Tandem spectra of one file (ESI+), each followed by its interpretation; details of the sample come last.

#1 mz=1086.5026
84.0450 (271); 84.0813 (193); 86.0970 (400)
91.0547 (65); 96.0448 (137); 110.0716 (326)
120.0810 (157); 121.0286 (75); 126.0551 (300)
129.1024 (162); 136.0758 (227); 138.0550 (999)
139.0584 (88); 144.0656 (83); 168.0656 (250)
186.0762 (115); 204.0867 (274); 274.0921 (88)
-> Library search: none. No confident formula. Fragments with one fitting formula: 144.0656 C6H10NO3+, 136.0758 C8H10NO+, 129.1024 C6H13N2O+, 126.0551 C6H8NO2+, 120.0810 C8H10N+, 110.0716 C5H8N3+, 96.0448 C5H6NO+, 91.0547 C7H7+, 86.0970 C5H12N+, 84.0813 C5H10N+, 84.0450 C4H6NO+. Possible markers: 136.0758 (tyrosine immonium), 120.0810 (phenylalanine immonium), 110.0716 (histidine immonium). RT 26.8 min.

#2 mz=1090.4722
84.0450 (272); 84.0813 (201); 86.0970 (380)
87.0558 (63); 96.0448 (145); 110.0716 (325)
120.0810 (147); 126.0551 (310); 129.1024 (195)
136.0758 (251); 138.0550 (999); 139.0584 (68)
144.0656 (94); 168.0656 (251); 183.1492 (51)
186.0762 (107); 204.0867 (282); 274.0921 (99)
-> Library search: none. No confident formula. Fragments with one fitting formula: 144.0656 C6H10NO3+, 136.0758 C8H10NO+, 129.1024 C6H13N2O+, 126.0551 C6H8NO2+, 120.0810 C8H10N+, 110.0716 C5H8N3+, 96.0448 C5H6NO+, 87.0558 C3H7N2O+, 86.0970 C5H12N+, 84.0813 C5H10N+, 84.0450 C4H6NO+. Possible markers: 136.0758 (tyrosine immonium), 110.0716 (histidine immonium), 86.0970 (leucine or isoleucine immonium). RT 26.4 min.

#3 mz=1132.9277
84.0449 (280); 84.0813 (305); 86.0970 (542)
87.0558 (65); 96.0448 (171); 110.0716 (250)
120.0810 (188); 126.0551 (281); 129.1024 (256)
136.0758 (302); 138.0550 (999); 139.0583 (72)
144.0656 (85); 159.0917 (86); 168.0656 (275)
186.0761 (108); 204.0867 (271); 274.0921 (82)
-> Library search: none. No confident formula. Fragments with one fitting formula: 159.0917 C10H11N2+, 144.0656 C6H10NO3+, 136.0758 C8H10NO+, 129.1024 C6H13N2O+, 126.0551 C6H8NO2+, 120.0810 C8H10N+, 110.0716 C5H8N3+, 96.0448 C5H6NO+, 87.0558 C3H7N2O+, 86.0970 C5H12N+, 84.0813 C5H10N+, 84.0449 C4H6NO+. Possible markers: 136.0758 (tyrosine immonium), 120.0810 (phenylalanine immonium), 110.0716 (histidine immonium). RT 28.5 min.

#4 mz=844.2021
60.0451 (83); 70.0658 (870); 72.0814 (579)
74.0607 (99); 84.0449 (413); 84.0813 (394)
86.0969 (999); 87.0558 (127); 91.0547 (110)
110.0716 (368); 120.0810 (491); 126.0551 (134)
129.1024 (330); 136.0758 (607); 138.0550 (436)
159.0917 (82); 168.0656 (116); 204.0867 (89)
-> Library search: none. No confident formula. Fragments with one fitting formula: 159.0917 C10H11N2+, 129.1024 C6H13N2O+, 126.0551 C6H8NO2+, 120.0810 C8H10N+, 110.0716 C5H8N3+, 91.0547 C7H7+, 87.0558 C3H7N2O+, 86.0969 C5H12N+, 84.0813 C5H10N+, 84.0449 C4H6NO+, 74.0607 C3H8NO+, 72.0814 C4H10N+, 70.0658 C4H8N+, 60.0451 C2H6NO+. Possible markers: 120.0810 (phenylalanine immonium), 110.0716 (histidine immonium), 86.0969 (leucine or isoleucine immonium). RT 26.2 min.

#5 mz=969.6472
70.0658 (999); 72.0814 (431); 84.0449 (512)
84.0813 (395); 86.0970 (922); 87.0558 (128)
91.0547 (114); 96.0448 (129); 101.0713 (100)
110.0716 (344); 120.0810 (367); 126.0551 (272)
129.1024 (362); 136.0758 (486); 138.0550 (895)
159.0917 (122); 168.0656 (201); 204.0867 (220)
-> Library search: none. No confident formula. Fragments with one fitting formula: 159.0917 C10H11N2+, 129.1024 C6H13N2O+, 126.0551 C6H8NO2+, 120.0810 C8H10N+, 110.0716 C5H8N3+, 101.0713 C4H9N2O+, 96.0448 C5H6NO+, 91.0547 C7H7+, 87.0558 C3H7N2O+, 86.0970 C5H12N+, 84.0813 C5H10N+, 84.0449 C4H6NO+, 72.0814 C4H10N+, 70.0658 C4H8N+. Possible markers: 120.0810 (phenylalanine immonium), 110.0716 (histidine immonium), 86.0970 (leucine or isoleucine immonium). RT 28.1 min.

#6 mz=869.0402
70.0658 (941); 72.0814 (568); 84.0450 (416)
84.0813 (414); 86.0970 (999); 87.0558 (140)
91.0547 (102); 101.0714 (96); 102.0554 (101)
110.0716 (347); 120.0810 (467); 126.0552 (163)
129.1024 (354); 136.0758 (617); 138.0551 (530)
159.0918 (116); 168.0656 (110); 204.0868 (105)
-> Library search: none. No confident formula. Fragments with one fitting formula: 159.0918 C10H11N2+, 138.0551 C7H8NO2+, 136.0758 C8H10NO+, 129.1024 C6H13N2O+, 126.0552 C6H8NO2+, 120.0810 C8H10N+, 110.0716 C5H8N3+, 102.0554 C4H8NO2+, 101.0714 C4H9N2O+, 91.0547 C7H7+, 87.0558 C3H7N2O+, 86.0970 C5H12N+, 84.0813 C5H10N+, 84.0450 C4H6NO+, 72.0814 C4H10N+, 70.0658 C4H8N+. Possible markers: 136.0758 (tyrosine immonium), 120.0810 (phenylalanine immonium), 110.0716 (histidine immonium). RT 26.2 min.

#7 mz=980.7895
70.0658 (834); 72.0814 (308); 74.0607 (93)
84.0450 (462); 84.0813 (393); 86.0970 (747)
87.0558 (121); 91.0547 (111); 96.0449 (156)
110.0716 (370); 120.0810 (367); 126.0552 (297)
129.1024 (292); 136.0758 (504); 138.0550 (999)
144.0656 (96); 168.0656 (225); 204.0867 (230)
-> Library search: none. No confident formula. Fragments with one fitting formula: 144.0656 C6H10NO3+, 136.0758 C8H10NO+, 129.1024 C6H13N2O+, 126.0552 C6H8NO2+, 120.0810 C8H10N+, 110.0716 C5H8N3+, 96.0449 C5H6NO+, 91.0547 C7H7+, 87.0558 C3H7N2O+, 86.0970 C5H12N+, 84.0813 C5H10N+, 84.0450 C4H6NO+, 74.0607 C3H8NO+, 72.0814 C4H10N+, 70.0658 C4H8N+. Possible markers: 136.0758 (tyrosine immonium), 120.0810 (phenylalanine immonium), 110.0716 (histidine immonium). RT 26.9 min.

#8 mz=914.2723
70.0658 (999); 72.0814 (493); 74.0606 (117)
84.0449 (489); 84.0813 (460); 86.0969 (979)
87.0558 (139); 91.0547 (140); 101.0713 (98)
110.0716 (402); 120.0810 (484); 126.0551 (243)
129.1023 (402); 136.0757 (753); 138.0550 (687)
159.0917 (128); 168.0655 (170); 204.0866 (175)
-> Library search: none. No confident formula. Fragments with one fitting formula: 159.0917 C10H11N2+, 129.1023 C6H13N2O+, 126.0551 C6H8NO2+, 120.0810 C8H10N+, 110.0716 C5H8N3+, 101.0713 C4H9N2O+, 91.0547 C7H7+, 87.0558 C3H7N2O+, 86.0969 C5H12N+, 84.0813 C5H10N+, 84.0449 C4H6NO+, 74.0606 C3H8NO+, 72.0814 C4H10N+, 70.0658 C4H8N+. Possible markers: 120.0810 (phenylalanine immonium), 110.0716 (histidine immonium), 86.0969 (leucine or isoleucine immonium). RT 26.7 min.

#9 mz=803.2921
56.0502 (165) [C3H6N+]; 60.0451 (150) [C2H6NO+]; 70.0658 (999) [C4H8N+]
72.0814 (609) [C4H10N+]; 84.0449 (449) [C4H6NO+]; 84.0813 (396) [C5H10N+]
86.0969 (945) [C5H12N+]; 87.0558 (162) [C3H7N2O+]; 110.0716 (277)
120.0810 (439) [C8H10N+]; 126.0551 (150) [C6H8NO2+]; 129.1024 (312) [C6H13N2O+]
136.0757 (611) [C8H10NO+]; 138.0550 (577) [C7H8NO2+]; 167.0339 (142) [C8H7O4+]
168.0655 (215) [C8H10NO3+]; 204.0867 (370) [C8H14NO5+]; 274.0920 (524) [C11H16NO7+]
-> [M+H-H2O]+ of C31H52N2O23; a weak lead is CC(=O)NC1C(O)CC(OC2C(O)C(OC3C(O)C(CO)OC(O)C3NC(C)=O)OC(CO)C2OC2OC(C)C(O)C(O)C2O)(C(=O)O)OC1C(O)C(O)CO or something close to it. (p = 0.53). RT 27.8 min.

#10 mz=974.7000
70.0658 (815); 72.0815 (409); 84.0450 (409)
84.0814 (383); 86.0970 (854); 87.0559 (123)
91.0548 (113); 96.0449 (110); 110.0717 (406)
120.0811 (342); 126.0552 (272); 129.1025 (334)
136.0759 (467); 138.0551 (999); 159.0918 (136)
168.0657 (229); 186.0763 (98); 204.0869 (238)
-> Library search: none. No confident formula. Fragments with one fitting formula: 159.0918 C10H11N2+, 138.0551 C7H8NO2+, 136.0759 C8H10NO+, 129.1025 C6H13N2O+, 126.0552 C6H8NO2+, 120.0811 C8H10N+, 110.0717 C5H8N3+, 96.0449 C5H6NO+, 91.0548 C7H7+, 87.0559 C3H7N2O+, 86.0970 C5H12N+, 84.0814 C5H10N+, 84.0450 C4H6NO+, 72.0815 C4H10N+, 70.0658 C4H8N+. Possible markers: 136.0759 (tyrosine immonium), 120.0811 (phenylalanine immonium), 110.0717 (histidine immonium). RT 26.1 min.

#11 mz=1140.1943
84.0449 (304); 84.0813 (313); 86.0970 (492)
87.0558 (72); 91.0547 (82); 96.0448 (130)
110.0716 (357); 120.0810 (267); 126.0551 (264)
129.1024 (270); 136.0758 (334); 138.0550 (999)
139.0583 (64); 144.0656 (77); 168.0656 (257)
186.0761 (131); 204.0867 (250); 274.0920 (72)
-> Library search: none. No confident formula. Fragments with one fitting formula: 144.0656 C6H10NO3+, 129.1024 C6H13N2O+, 126.0551 C6H8NO2+, 120.0810 C8H10N+, 110.0716 C5H8N3+, 96.0448 C5H6NO+, 91.0547 C7H7+, 87.0558 C3H7N2O+, 86.0970 C5H12N+, 84.0813 C5H10N+, 84.0449 C4H6NO+. Possible markers: 120.0810 (phenylalanine immonium), 110.0716 (histidine immonium), 86.0970 (leucine or isoleucine immonium). RT 27.1 min.

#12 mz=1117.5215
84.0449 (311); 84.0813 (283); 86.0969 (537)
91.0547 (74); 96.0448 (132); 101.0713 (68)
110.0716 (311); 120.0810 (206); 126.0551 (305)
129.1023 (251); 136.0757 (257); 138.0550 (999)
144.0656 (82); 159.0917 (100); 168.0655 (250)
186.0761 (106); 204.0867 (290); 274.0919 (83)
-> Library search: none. No confident formula. Fragments with one fitting formula: 159.0917 C10H11N2+, 144.0656 C6H10NO3+, 129.1023 C6H13N2O+, 126.0551 C6H8NO2+, 120.0810 C8H10N+, 110.0716 C5H8N3+, 101.0713 C4H9N2O+, 96.0448 C5H6NO+, 91.0547 C7H7+, 86.0969 C5H12N+, 84.0813 C5H10N+, 84.0449 C4H6NO+. Possible markers: 120.0810 (phenylalanine immonium), 110.0716 (histidine immonium), 86.0969 (leucine or isoleucine immonium). RT 27.9 min.

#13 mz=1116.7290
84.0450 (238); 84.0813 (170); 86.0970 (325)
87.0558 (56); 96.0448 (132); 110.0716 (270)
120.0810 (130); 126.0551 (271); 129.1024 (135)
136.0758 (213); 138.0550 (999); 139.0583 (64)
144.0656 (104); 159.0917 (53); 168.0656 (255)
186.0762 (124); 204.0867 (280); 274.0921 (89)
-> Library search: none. No confident formula. Fragments with one fitting formula: 159.0917 C10H11N2+, 144.0656 C6H10NO3+, 136.0758 C8H10NO+, 129.1024 C6H13N2O+, 126.0551 C6H8NO2+, 120.0810 C8H10N+, 110.0716 C5H8N3+, 96.0448 C5H6NO+, 87.0558 C3H7N2O+, 86.0970 C5H12N+, 84.0813 C5H10N+, 84.0450 C4H6NO+. Possible markers: 136.0758 (tyrosine immonium), 110.0716 (histidine immonium), 86.0970 (leucine or isoleucine immonium). RT 26.5 min.

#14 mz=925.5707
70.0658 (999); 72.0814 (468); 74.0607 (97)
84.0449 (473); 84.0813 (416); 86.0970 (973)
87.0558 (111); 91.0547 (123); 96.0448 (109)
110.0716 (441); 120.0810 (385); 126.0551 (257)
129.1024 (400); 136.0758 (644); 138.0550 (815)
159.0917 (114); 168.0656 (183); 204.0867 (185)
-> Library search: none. No confident formula. Fragments with one fitting formula: 159.0917 C10H11N2+, 129.1024 C6H13N2O+, 126.0551 C6H8NO2+, 120.0810 C8H10N+, 110.0716 C5H8N3+, 96.0448 C5H6NO+, 91.0547 C7H7+, 87.0558 C3H7N2O+, 86.0970 C5H12N+, 84.0813 C5H10N+, 84.0449 C4H6NO+, 74.0607 C3H8NO+, 72.0814 C4H10N+, 70.0658 C4H8N+. Possible markers: 120.0810 (phenylalanine immonium), 110.0716 (histidine immonium), 86.0970 (leucine or isoleucine immonium). RT 26.2 min.

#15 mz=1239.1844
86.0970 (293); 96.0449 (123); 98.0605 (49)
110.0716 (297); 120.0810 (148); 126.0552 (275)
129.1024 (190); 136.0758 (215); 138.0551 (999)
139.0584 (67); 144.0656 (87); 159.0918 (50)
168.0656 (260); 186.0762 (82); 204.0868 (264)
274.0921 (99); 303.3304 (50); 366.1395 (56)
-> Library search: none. No confident formula. Fragments with one fitting formula: 144.0656 C6H10NO3+, 138.0551 C7H8NO2+, 136.0758 C8H10NO+, 129.1024 C6H13N2O+, 126.0552 C6H8NO2+, 120.0810 C8H10N+, 110.0716 C5H8N3+, 96.0449 C5H6NO+, 86.0970 C5H12N+. Possible markers: 136.0758 (tyrosine immonium), 110.0716 (histidine immonium), 86.0970 (leucine or isoleucine immonium). RT 26.2 min.

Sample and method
Source: Vipera
Instrument: Q Exactive HF
Study design: Top-down proteomics of venoms from twelve Turkish viper species. Each venom was analysed native and after reduction with TCEP to characterise venom proteoforms including disulfide-bonded ones.
Preparation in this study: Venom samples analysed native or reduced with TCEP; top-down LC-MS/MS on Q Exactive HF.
Material: venom
Treatment: reduced with TCEP
Title: Top-down venomics of 12 turkish viper species
Tags: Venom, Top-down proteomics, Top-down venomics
